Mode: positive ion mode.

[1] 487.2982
319.1104 (I=19)[C17H20O4P+] 375.1734 (I=100)[C21H28O4P+] 431.2357 (I=15)[C25H36O4P+ (C4H8 lost)]
Result: Tentatively CC(C)(C)c1cc2c(c(C(C)(C)C)c1)OP(=O)(O)Oc1c(cc(C(C)(C)C)cc1C(C)(C)C)C2 (C29H43O4P, [M+H]+). Confidence 0.54. Observed at 325 s.
Chance of each structure for C29H43O4P [M+H]+: CC(C)(C)c1cc2c(c(C(C)(C)C)c1)OP(=O)(O)Oc1c(cc(C(C)(C)C)cc1C(C)(C)C)C2, p=0.54 | CC(C)(C)c1ccc2c(C(C)(C)C)c1Cc1c(C(C)(C)C)ccc(c1C(C)(C)C)OP(=O)(O)O2, p=0.04 | COP1(=O)Oc2c(cc(C(C)(C)C)cc2C(C)(C)C)-c2cc(C(C)(C)C)cc(C(C)(C)C)c2O1, p=0.04 | CC(C)(C)c1cc2c(c(C(C)(C)C)c1)Cc1c(cc(C(C)(C)C)cc1C(C)(C)C)OP(=O)(O)O2, p=0.04 | not listed, p=0.34

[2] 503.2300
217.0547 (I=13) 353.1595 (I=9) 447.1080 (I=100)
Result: Tentative composition C25H35N4O5S+. A better scan would help confirm this. Much of the strong signal is not assigned to this ion. Observed at 324 s.

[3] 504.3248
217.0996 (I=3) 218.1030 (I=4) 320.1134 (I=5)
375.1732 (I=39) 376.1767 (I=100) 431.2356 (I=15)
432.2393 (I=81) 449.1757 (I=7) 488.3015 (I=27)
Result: Tentative composition C29H47NO4P+. A better scan would help confirm this. Observed at 326 s.

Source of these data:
Acquired on: LTQ Velos ETD
Run type: pooled QC
Method: LC-MS/MS lipidomics, positive mode
Dataset: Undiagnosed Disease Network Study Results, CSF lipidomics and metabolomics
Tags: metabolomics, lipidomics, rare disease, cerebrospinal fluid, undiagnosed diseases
